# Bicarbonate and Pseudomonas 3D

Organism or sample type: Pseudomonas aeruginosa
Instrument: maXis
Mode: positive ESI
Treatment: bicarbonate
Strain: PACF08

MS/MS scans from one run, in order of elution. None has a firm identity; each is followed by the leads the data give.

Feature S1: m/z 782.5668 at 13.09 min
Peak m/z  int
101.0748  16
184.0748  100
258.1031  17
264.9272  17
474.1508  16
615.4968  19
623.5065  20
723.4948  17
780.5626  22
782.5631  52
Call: Tentatively the lipid PC 36:4 (C44H80NO8P, [M+H]+).
Peak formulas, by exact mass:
184.0748: C12H10NO+
615.4968: C39H67O5+
623.5065: C41H67O4+
723.4948: C41H72O8P+ loss of C3H9N
782.5631: precursor

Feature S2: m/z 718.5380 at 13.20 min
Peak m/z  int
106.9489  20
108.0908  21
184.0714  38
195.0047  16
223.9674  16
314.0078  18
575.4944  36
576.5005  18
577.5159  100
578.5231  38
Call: Composition C39H77NO8P+; not identified further.

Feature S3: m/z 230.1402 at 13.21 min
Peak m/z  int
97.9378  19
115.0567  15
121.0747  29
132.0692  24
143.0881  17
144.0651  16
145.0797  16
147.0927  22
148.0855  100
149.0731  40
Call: Best ion formula, uncertain: C12H16N5+. This spectrum alone may not be enough to confirm it.
Candidates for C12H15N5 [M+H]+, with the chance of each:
Cc1cc(Nc2cc(C)nc(C)n2)nc(C)n1, p=0.27
something else, p=0.73
Peak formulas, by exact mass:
121.0747: C7H9N2+
132.0692: C8H8N2+•
147.0927: C9H11N2+ loss of C3H5N3
148.0855: C8H10N3+ loss of C4H6N2

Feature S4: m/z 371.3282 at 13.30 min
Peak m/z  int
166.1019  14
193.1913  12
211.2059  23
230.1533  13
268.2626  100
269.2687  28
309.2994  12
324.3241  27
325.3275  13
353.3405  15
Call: Candidate ion formulas, none certain: C21H43N2O3+ (29% of fragment height).

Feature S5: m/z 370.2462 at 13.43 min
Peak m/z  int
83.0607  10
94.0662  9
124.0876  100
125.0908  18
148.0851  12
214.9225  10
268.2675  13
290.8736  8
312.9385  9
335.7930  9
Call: Fragments with one fitting formula: 94.0662 C6H8N+, 83.0607 C4H7N2+.
